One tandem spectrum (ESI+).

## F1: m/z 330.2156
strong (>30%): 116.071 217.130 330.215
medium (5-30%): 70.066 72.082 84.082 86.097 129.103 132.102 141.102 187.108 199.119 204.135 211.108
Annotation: Small ions: 116.071 C5H10NO2+, 86.097 C5H12N+, 84.082 C5H10N+, 72.082 C4H10N+, 70.066 C4H8N+. RT 7.0 min.

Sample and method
Species: Streptomyces coelicolor
Mass spectrometer: Diones UltiMate 3000
Preparation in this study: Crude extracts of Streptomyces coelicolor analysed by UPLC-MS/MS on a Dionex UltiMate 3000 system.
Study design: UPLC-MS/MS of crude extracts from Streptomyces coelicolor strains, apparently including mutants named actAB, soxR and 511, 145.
Title: Streptomyces data August 2019
Keywords: Streptomyces
MassIVE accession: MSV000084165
